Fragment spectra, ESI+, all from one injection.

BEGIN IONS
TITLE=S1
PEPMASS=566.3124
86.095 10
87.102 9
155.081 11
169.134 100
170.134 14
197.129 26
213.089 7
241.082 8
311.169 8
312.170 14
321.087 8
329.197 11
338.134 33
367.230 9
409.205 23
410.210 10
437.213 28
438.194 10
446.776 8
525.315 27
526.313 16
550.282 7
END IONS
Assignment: Best ion formula, uncertain: C34H40N5O3+. (p = 0.56). Retention 2.7 min.
Annotated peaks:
m/z 155.081 C7H11N2O2+
m/z 169.134 C9H17N2O+
m/z 197.129 C10H17N2O2+
m/z 312.170 C18H22N3O2+
m/z 329.197 C18H25N4O2+
m/z 438.194 C26H24N5O2+
m/z 550.282 C33H36N5O3+ loss of CH4

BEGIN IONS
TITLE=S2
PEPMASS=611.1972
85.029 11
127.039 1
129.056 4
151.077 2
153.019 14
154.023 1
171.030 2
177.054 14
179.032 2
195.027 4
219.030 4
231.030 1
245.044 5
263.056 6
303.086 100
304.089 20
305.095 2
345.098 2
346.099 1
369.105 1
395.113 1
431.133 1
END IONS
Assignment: Tentatively Hesperidin, COc1ccc(C2CC(=O)c3c(O)cc(OC4OC(COC5OC(C)C(O)C(O)C5O)C(O)C(O)C4O)cc3O2)cc1O or a related isomer (C28H34O15, [M+H]+). Class: Flavonoids. (p = 0.52). Retention 2.9 min.
Annotated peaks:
m/z 85.029 C4H5O2+
m/z 177.054 C10H9O3+
m/z 245.044 C13H9O5+
m/z 263.056 C13H11O6+
m/z 303.086 C16H15O6+
Ranked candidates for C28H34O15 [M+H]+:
Hesperidin, COc1ccc(C2CC(=O)c3c(O)cc(OC4OC(COC5OC(C)C(O)C(O)C5O)C(O)C(O)C4O)cc3O2)cc1O, p=0.52
Neohesperidin, COc1ccc(C2CC(=O)c3c(O)cc(OC4OC(CO)C(O)C(O)C4OC4OC(C)C(O)C(O)C4O)cc3O2)cc1O, p=0.15
other, p=0.33

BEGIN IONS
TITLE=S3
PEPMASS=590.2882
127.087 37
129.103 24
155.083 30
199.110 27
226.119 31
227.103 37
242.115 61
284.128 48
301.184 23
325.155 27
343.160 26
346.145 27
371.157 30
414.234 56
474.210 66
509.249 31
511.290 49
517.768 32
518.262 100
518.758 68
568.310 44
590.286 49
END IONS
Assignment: By mass alone: 129.103 C6H13N2O+, 127.087 C6H11N2O+. Retention 2.2 min.

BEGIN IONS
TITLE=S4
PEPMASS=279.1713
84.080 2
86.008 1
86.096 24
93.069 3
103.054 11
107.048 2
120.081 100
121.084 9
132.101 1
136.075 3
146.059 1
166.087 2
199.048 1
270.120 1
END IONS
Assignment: Tentatively H-Phe-Leu-OH, CC(C)CC(NC(=O)C(N)Cc1ccccc1)C(=O)O or a related isomer (C15H22N2O3, [M+H]+). (p = 0.55). Retention 2.6 min.
Annotated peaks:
m/z 86.096 C5H12N+
m/z 103.054 C8H7+
m/z 120.081 C8H10N+

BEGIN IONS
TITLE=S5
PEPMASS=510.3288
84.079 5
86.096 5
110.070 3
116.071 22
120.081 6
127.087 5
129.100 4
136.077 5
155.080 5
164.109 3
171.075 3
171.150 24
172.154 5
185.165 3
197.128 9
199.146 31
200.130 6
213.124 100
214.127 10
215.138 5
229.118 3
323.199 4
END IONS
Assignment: Likely CC(C)C(N)C(=O)NC(C(=O)NC(C(=O)N1CCCC1C(=O)N1CCCC1C(=O)O)C(C)C)C(C)C or a close isomer (C25H43N5O6, [M+H]+). (p = 0.74). Retention 2.4 min.
Annotated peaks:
m/z 86.096 C5H12N+
m/z 116.071 C5H10NO2+
m/z 120.081 C8H10N+
m/z 127.087 C6H11N2O+
m/z 171.150 C9H19N2O+
m/z 197.128 C10H17N2O2+
m/z 213.124 C10H17N2O3+
m/z 215.138 C10H19N2O3+
Ranked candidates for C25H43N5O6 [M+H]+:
CC(C)C(N)C(=O)NC(C(=O)NC(C(=O)N1CCCC1C(=O)N1CCCC1C(=O)O)C(C)C)C(C)C, p=0.74
other, p=0.26

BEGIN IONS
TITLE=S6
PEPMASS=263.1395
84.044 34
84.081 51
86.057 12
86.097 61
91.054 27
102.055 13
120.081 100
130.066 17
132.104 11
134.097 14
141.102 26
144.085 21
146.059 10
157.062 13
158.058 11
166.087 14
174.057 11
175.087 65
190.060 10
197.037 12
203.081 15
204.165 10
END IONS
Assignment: Best ion formula, uncertain: C14H19N2O3+. (p = 0.53). Retention 2.3 min.
Annotated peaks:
m/z 84.044 C4H6NO+
m/z 84.081 C5H10N+
m/z 86.097 C5H12N+
m/z 91.054 C7H7+
m/z 102.055 C4H8NO2+
m/z 120.081 C8H10N+
m/z 130.066 C9H8N+
m/z 134.097 C9H12N+
m/z 141.102 C7H13N2O+
m/z 146.059 C9H8NO+
m/z 157.062 C6H9N2O3+
m/z 175.087 C10H11N2O+ loss of C4H8O2
m/z 203.081 C11H11N2O2+ loss of C3H8O

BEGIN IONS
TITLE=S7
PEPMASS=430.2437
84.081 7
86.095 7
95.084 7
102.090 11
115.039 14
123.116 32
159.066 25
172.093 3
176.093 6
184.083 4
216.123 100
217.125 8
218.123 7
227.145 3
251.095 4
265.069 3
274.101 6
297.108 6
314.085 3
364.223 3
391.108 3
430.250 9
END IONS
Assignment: Likely COC(=O)CCC(=O)OCCN1C(C)(C)CC(OC(=O)CCC(=O)OC)CC1(C)C (C21H35NO8, [M+H]+). (p = 0.73). Retention 2.8 min.
Annotated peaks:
m/z 84.081 C5H10N+ tetrahydropyridinium (piperidine type)
m/z 115.039 C5H7O3+ from *C(=O)CCC(=O)OC
m/z 123.116 C9H15+
m/z 159.066 C7H11O4+ from *CCOC(=O)CCC(=O)OC
m/z 176.093 C7H14NO4+
m/z 184.083 C5H14NO6+
m/z 216.123 C10H18NO4+
Ranked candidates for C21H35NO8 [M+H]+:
COC(=O)CCC(=O)OCCN1C(C)(C)CC(OC(=O)CCC(=O)OC)CC1(C)C, p=0.73
other, p=0.27

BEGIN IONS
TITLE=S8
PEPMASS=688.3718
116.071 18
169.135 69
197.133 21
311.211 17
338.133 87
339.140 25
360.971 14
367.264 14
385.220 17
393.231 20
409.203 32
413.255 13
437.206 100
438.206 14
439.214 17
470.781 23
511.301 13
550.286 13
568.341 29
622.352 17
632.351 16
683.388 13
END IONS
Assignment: By mass alone: 116.071 C5H10NO2+. Retention 3.1 min.

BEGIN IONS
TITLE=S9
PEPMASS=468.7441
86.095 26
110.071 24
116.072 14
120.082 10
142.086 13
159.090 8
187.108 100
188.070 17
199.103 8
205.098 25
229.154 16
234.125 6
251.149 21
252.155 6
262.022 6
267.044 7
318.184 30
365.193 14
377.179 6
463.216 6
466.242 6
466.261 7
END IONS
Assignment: By mass alone: 142.086 C7H12NO2+, 116.072 C5H10NO2+. Retention 2.6 min.

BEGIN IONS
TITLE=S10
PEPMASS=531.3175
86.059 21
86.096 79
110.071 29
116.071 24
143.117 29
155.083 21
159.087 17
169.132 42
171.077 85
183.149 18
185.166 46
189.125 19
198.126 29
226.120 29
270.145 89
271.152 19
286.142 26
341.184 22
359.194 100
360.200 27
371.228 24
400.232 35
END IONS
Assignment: By mass alone: 116.071 C5H10NO2+, 110.071 C5H8N3+, 86.096 C5H12N+. Often a marker: 110.071 (histidine immonium), 86.096 (leucine or isoleucine immonium); isomers are possible. Retention 2.4 min.

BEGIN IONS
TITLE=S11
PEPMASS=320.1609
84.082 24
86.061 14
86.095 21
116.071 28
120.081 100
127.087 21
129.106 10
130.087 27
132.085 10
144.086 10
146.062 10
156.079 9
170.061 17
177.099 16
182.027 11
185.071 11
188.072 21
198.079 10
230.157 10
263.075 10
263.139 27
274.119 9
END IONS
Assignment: Best ion formula, uncertain: C16H22N3O4+. (p = 0.55). Retention 2.5 min.
Annotated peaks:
m/z 116.071 C5H10NO2+
m/z 120.081 C8H10N+
m/z 127.087 C6H11N2O+
m/z 130.087 C6H12NO2+
m/z 185.071 C11H9N2O+
m/z 263.139 C14H19N2O3+ loss of C2H3NO
m/z 274.119 C14H16N3O3+ loss of C2H6O
Ranked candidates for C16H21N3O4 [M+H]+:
Phe-Gly-Pro, NC(Cc1ccccc1)C(=O)NCC(=O)N1CCCC1C(=O)O, p=0.14
Gly-Phe-Pro, NCC(=O)NC(Cc1ccccc1)C(=O)N1CCCC1C(=O)O, p=0.09
other, p=0.77

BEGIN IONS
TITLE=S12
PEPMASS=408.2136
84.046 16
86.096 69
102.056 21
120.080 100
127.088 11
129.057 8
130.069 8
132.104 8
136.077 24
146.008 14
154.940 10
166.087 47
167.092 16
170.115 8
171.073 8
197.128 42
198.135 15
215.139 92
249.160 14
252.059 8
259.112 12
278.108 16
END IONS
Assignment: Tentatively Glu-Ile-Phe, CCC(C)C(NC(=O)C(N)CCC(=O)O)C(=O)NC(Cc1ccccc1)C(=O)O or a related isomer (C20H29N3O6, [M+H]+). Class: Polypeptides. (p = 0.52). Retention 2.7 min.
Annotated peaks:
m/z 86.096 C5H12N+
m/z 102.056 C4H8NO2+
m/z 120.080 C8H10N+
m/z 136.077 C8H10NO+
m/z 146.008 C4H4NO5+
m/z 166.087 C9H12NO2+
m/z 197.128 C10H17N2O2+
m/z 215.139 C10H19N2O3+
m/z 249.160 C14H21N2O2+
m/z 259.112 C19H15O+
Ranked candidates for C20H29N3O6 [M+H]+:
Glu-Leu-Phe, CC(C)CC(NC(=O)C(N)CCC(=O)O)C(=O)NC(Cc1ccccc1)C(=O)O, p=0.30
Glu-Ile-Phe, CCC(C)C(NC(=O)C(N)CCC(=O)O)C(=O)NC(Cc1ccccc1)C(=O)O, p=0.28
other, p=0.42

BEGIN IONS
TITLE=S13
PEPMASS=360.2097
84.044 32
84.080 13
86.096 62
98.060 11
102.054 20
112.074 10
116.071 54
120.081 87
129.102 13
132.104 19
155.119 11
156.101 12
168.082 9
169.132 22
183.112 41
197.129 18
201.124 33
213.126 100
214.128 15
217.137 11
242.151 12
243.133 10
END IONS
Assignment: By mass alone: 168.082 C12H10N+, 129.102 C6H13N2O+, 120.081 C8H10N+, 116.071 C5H10NO2+, 98.060 C5H8NO+, 86.096 C5H12N+, 84.080 C5H10N+, 84.044 C4H6NO+. Often a marker: 120.081 (phenylalanine immonium), 86.096 (leucine or isoleucine immonium), 84.044 (glutamate or glutamine fragment); isomers are possible. Retention 2.4 min.

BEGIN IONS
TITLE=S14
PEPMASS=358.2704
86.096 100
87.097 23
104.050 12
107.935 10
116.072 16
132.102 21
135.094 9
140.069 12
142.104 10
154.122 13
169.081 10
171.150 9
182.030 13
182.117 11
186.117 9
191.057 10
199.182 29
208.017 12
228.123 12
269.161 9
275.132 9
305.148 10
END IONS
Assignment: C18H36N3O4+; most likely C18H35N3O4 as [M+H]+. No structure assigned. A better scan would help confirm this. (p = 0.73). Retention 2.7 min.
Annotated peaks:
m/z 86.096 C5H12N+
m/z 104.050 C7H6N+
m/z 132.102 C6H14NO2+
m/z 154.122 C9H16NO+
m/z 171.150 C9H19N2O+
m/z 182.117 C10H16NO2+
m/z 228.123 C11H18NO4+
Ranked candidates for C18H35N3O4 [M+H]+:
Leu-leu-leu, CC(C)CC(N)C(=O)NC(CC(C)C)C(=O)NC(CC(C)C)C(=O)O, p=0.28
Ile-Ile-Ile, CCC(C)C(N)C(=O)NC(C(=O)NC(C(=O)O)C(C)CC)C(C)CC, p=0.11
Leu-Ile-Ile, CCC(C)C(NC(=O)C(NC(=O)C(N)CC(C)C)C(C)CC)C(=O)O, p=0.06
Leu-Leu-Ile, CCC(C)C(NC(=O)C(CC(C)C)NC(=O)C(N)CC(C)C)C(=O)O, p=0.05
Leu-Ile-Leu, CCC(C)C(NC(=O)C(N)CC(C)C)C(=O)NC(CC(C)C)C(=O)O, p=0.03
other, p=0.47

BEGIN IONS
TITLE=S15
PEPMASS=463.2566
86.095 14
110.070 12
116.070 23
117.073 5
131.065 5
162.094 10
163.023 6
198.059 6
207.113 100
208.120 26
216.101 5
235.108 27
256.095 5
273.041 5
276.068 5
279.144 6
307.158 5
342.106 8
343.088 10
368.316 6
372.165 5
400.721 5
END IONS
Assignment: C23H35N4O6+; most likely C23H34N4O6 as [M+H]+. No structure assigned. A better scan would help confirm this. (p = 0.92). Retention 2.8 min.
Annotated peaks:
m/z 110.070 C5H8N3+
m/z 116.070 C5H10NO2+
m/z 207.113 C11H15N2O2+
m/z 235.108 C12H15N2O3+
m/z 279.144 C13H19N4O3+
Ranked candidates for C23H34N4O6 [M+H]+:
CCC(C)C(NC(=O)C(Cc1ccccc1)NC(=O)C(N)CO)C(=O)N1CCCC1C(=O)O (in silico), p=0.07
CC(C)CC(NC(=O)C(Cc1ccccc1)NC(=O)C(N)CO)C(=O)N1CCCC1C(=O)O (in silico), p=0.04
other, p=0.89

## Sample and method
Organism or sample type: Bacteroides vulgatus
MS platform: maXis
Preparation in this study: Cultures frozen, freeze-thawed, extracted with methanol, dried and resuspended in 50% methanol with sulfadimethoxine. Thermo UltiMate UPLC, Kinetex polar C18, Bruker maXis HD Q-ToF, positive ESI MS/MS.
Strain: Bacteroides vulgatus CL09T03C04
Extract: methanol
Medium: fecal culture medium with bile salts
Material: bacterial culture
Method: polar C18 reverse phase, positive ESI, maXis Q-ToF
Time: 72 h anaerobic incubation
Project: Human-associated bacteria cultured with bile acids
